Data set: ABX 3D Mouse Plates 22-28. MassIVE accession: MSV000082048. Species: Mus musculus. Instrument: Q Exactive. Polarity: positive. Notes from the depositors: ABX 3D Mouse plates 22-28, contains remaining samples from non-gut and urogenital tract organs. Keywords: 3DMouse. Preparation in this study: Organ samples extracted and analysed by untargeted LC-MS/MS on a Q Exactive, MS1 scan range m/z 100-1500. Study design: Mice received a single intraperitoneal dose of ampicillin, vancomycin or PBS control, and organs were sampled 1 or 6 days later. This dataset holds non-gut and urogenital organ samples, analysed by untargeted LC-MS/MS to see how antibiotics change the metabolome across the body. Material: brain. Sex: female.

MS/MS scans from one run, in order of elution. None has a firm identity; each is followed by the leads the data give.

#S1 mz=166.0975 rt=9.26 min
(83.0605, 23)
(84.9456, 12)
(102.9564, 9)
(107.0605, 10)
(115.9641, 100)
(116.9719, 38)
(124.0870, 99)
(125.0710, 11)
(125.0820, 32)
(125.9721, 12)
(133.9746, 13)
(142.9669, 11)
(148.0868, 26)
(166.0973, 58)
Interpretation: Precursor loses H2O to 148.0868, C2H2O to 124.0870. Ion formula C8H12N3O+; adduct and structure open. This scan alone may not settle the call.

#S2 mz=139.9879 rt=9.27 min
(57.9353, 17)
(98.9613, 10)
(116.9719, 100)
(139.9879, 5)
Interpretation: Reads as inorganic or metal-containing ion. This scan alone may not settle the call. Estimated probability 0.78.

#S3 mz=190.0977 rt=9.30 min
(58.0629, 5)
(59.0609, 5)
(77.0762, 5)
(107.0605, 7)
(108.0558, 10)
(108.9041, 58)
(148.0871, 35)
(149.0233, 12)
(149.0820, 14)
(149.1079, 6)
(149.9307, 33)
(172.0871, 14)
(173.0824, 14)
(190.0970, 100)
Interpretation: Precursor loses H2O to 172.0871, C2H2O to 148.0871. Ion formula C10H12N3O+; adduct and structure open. This scan alone may not settle the call.

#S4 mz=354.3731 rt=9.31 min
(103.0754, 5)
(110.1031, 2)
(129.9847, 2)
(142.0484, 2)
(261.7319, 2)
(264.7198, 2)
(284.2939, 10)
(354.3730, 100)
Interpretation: Ion formula probably C23H48NO+.

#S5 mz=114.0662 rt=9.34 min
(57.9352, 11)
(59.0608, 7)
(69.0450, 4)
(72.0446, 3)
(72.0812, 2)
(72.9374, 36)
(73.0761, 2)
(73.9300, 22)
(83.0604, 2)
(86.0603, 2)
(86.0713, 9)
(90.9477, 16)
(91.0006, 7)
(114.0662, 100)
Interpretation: Precursor loses CO to 86.0713, CH3NO to 69.0450. Fragments: 86.0713 C3H8N3+, 72.0446 C3H6NO+, 69.0450 C3H5N2+, 59.0608 C2H7N2+. Ion formula C4H8N3O+; adduct and structure open.

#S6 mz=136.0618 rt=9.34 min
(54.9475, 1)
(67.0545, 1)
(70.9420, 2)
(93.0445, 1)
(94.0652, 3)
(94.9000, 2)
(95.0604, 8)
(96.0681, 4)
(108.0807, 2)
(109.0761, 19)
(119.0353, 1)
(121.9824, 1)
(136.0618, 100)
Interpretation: Ion formula C5H6N5+; adduct and structure open.

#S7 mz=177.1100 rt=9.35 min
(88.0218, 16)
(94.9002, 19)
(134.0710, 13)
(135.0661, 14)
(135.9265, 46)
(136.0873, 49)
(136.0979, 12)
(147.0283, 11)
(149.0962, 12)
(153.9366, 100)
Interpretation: No formula scored well. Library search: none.

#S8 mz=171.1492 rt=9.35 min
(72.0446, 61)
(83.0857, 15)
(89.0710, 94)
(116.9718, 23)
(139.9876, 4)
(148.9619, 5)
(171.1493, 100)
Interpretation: Fragments: 89.0710 C3H9N2O+, 72.0446 C3H6NO+. Tentatively 3-Cyclohexyl-1,1-dimethylurea, CN(C)C(=O)NC1CCCCC1 (C9H18N2O, [M+H]+). Estimated probability 0.58.
Candidates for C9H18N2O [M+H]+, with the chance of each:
  3-Cyclohexyl-1,1-dimethylurea, CN(C)C(=O)NC1CCCCC1: 58%
  something else: 42%

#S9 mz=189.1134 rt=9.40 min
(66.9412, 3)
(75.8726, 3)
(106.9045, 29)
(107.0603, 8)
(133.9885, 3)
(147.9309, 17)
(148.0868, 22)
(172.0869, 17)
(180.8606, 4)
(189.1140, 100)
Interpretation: Precursor loses NH3 to 172.0869. Peaks explained: 172.0869 C10H10N3+, 148.0868 C8H10N3+, 107.0603 C6H7N2+. Ion formula C10H13N4+; adduct and structure open.

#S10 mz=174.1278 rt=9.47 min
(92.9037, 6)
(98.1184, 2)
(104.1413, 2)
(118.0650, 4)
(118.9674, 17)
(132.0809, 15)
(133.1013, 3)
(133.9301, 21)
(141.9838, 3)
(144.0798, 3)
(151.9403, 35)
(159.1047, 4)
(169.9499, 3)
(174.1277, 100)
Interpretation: Precursor loses C3H6 to 132.0809, C4H8 to 118.0650. Ion formula C12H16N+; adduct and structure open. This scan alone may not settle the call.

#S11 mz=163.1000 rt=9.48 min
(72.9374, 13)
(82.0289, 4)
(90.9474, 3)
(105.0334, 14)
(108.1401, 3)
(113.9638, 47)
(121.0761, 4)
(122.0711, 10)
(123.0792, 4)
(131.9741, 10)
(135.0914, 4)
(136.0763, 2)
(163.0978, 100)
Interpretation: No formula scored well. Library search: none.

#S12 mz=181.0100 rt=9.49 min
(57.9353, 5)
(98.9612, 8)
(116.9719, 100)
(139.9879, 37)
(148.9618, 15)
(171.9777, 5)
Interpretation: Reads as inorganic or metal-containing ion. Estimated probability 0.80.

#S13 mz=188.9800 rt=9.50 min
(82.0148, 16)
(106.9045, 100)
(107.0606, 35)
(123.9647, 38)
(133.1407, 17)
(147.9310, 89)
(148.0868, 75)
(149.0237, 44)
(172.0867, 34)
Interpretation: Reads as inorganic or metal-containing ion. Estimated probability 0.80.

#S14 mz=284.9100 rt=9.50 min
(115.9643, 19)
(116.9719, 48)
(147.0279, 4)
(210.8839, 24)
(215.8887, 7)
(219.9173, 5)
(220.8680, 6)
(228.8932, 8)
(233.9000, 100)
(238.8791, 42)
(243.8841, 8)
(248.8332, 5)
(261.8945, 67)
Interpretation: Reads as inorganic or metal-containing ion. Estimated probability 0.80.

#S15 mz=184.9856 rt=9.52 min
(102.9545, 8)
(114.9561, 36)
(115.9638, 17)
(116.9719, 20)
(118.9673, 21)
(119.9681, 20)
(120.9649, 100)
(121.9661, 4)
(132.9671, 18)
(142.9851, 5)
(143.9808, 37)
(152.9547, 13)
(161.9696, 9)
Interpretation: Reads as inorganic or metal-containing ion. Estimated probability 0.80.

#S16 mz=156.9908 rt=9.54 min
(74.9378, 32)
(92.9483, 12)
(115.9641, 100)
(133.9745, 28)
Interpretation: Reads as inorganic or metal-containing ion. Estimated probability 0.80.

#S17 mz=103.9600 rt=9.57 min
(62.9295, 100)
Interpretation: Reads as inorganic or metal-containing ion. This scan alone may not settle the call. Estimated probability 0.78.

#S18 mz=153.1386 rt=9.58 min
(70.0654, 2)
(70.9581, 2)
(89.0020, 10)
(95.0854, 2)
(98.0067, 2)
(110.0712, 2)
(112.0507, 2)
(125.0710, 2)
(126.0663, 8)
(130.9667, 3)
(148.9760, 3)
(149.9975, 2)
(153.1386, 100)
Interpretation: Ion formula C9H17N2+; adduct and structure open. Another ion of the same compound would help confirm this.

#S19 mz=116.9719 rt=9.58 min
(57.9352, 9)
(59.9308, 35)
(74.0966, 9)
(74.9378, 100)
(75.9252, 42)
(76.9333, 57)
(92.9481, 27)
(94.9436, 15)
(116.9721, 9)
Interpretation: Reads as inorganic or metal-containing ion. Estimated probability 0.80.

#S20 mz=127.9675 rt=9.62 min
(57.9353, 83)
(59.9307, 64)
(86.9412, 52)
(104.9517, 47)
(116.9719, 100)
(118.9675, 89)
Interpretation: Reads as inorganic or metal-containing ion. Estimated probability 0.80.

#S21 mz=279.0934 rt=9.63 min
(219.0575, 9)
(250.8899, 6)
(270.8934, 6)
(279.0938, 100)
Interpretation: Ion formula probably C18H16OP+. This scan alone may not settle the call.

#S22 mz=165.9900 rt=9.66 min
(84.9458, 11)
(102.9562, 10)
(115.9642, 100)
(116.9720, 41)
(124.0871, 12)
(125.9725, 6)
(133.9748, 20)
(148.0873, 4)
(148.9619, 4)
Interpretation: Reads as inorganic or metal-containing ion. Estimated probability 0.80.

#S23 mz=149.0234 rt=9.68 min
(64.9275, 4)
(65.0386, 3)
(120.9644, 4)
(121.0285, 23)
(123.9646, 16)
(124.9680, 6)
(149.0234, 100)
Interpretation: Precursor loses CO to 121.0285. Assigned ions: 121.0285 C7H5O2+, 65.0386 C5H5+. Ion formula C8H5O3+; adduct and structure open.

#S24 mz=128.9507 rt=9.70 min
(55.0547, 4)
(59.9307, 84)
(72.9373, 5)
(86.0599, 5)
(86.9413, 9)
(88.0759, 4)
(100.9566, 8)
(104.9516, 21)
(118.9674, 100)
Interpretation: Reads as inorganic or metal-containing ion. Estimated probability 0.80.

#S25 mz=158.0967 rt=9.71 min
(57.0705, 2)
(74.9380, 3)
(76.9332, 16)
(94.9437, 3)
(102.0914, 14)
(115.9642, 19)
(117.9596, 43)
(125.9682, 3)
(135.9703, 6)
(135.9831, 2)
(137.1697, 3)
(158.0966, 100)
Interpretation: Reads as inorganic or metal-containing ion. Estimated probability 0.80.

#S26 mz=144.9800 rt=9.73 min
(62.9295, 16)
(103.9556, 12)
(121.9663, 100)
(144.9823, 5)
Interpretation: Reads as inorganic or metal-containing ion. This scan alone may not settle the call. Estimated probability 0.78.

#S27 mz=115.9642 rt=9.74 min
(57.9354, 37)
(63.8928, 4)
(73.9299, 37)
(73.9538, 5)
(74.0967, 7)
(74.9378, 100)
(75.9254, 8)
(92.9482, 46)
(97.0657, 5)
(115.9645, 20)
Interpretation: Reads as inorganic or metal-containing ion. Estimated probability 0.80.

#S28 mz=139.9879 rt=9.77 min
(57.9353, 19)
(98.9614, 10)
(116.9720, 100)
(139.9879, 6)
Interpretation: Reads as inorganic or metal-containing ion. Estimated probability 0.80.

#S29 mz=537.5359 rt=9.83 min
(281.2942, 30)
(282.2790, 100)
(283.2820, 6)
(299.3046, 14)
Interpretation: Tentatively N-[2-(hexadecanoylamino)ethyl]hexadecanamide, CCCCCCCCCCCCCCCC(=O)NCCNC(=O)CCCCCCCCCCCCCCC or a related isomer (C34H68N2O2, [M+H]+). Likely class: Fatty Acyls. Estimated probability 0.68.
Candidates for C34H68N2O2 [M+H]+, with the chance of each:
  N-[2-(hexadecanoylamino)ethyl]hexadecanamide, CCCCCCCCCCCCCCCC(=O)NCCNC(=O)CCCCCCCCCCCCCCC: 68%
  something else: 32%
